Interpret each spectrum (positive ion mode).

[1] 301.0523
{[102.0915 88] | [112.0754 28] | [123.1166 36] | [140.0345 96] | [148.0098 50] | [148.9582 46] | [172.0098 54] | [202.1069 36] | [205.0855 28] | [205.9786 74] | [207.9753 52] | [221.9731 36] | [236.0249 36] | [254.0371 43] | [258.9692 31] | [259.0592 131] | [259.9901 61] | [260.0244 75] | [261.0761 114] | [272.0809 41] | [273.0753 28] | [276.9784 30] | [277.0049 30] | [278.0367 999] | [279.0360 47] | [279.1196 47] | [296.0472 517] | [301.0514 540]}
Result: Unknown. It comes off at 0.5 min.

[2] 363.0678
{[57.0702 15] | [81.0699 19] = C6H9+ | [95.0491 16] | [101.0234 13] | [110.9710 14] | [116.0706 25] | [120.0575 429] = C8H8O+• | [123.1168 83] | [135.0806 15] | [145.0499 15] | [160.8159 16] | [202.8337 13] | [207.0985 19] | [259.1083 17] | [270.1499 13] | [272.0809 19] | [299.0471 14] | [317.0248 17] | [322.0006 18] | [327.1955 20] | [337.8050 15] | [345.0582 16] | [345.2062 15] | [363.0689 999] = precursor}
Result: C15H16NaO9+; most likely C15H16O9 as [M+Na]+. No structure assigned. Another ion of the same compound would help confirm this. Confidence 0.70. It comes off at 2.0 min.

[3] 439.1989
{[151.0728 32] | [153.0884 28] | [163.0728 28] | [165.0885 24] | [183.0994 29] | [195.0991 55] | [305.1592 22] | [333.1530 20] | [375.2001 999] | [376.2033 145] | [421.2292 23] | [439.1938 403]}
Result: Formula candidates: C18H32N4NaO5S+ 0.08. It comes off at 3.0 min.

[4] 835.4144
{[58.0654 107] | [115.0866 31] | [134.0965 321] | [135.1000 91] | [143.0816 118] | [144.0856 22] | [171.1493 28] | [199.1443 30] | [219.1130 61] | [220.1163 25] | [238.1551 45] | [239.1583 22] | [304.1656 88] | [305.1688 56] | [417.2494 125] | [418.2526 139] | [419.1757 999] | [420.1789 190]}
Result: Fragments with one fitting formula: 143.0816 C6H11N2O2+, 134.0965 C9H12N+, 58.0654 C3H8N+. It comes off at 4.6 min.

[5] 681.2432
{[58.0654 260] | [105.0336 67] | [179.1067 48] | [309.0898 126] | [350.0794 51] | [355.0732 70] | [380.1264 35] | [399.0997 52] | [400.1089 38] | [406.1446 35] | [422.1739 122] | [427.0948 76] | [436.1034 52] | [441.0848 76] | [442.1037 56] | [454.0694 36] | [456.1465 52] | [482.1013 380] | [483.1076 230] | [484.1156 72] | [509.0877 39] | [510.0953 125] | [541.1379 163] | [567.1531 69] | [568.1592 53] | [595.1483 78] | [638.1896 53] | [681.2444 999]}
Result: Fragments with one fitting formula: 58.0654 C3H8N+. It comes off at 4.9 min.

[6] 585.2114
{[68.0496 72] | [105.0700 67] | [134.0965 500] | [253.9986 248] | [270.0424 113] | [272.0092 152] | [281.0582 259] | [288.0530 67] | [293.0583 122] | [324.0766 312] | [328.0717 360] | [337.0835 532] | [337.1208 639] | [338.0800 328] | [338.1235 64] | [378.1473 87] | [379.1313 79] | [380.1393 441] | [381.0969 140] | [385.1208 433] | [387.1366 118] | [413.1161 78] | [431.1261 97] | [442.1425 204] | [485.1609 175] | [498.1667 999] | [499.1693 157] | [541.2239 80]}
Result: Fragments with one fitting formula: 134.0965 C9H12N+, 105.0700 C8H9+, 68.0496 C4H6N+. It comes off at 4.4 min.

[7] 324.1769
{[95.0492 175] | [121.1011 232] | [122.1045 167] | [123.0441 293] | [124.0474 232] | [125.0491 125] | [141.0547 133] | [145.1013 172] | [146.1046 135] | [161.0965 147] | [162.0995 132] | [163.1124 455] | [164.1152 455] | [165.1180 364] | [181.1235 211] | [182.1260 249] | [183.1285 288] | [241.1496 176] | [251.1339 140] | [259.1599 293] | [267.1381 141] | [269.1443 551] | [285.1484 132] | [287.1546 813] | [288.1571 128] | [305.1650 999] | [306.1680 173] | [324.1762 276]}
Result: Best ion formula, uncertain: C15H27NNaO5+. Another ion of the same compound would help confirm this. Some main peaks are unassigned, so the spectrum may be mixed. It comes off at 4.6 min.

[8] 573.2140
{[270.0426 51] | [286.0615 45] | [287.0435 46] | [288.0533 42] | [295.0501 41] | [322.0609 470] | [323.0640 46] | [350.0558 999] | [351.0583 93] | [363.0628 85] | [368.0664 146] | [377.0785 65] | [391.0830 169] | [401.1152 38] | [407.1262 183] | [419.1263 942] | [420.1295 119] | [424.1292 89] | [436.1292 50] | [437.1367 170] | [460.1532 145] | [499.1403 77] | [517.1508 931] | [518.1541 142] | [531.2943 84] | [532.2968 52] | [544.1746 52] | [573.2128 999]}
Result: Mass differences fit C4H8 to 517.1508. Formula candidates: C29H32F3N4O3S+ 0.24. It comes off at 5.0 min.

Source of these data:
Source: Alternaria
Mass spectrometer: Q Exactive
Preparation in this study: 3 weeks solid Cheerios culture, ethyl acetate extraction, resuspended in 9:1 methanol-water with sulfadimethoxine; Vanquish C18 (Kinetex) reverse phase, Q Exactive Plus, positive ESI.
Time: 3 weeks
Extract: ethyl acetate
Material: fungal culture extract
Method: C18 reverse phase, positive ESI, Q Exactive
Data set: Chemical and Genetic Fungal Diversity
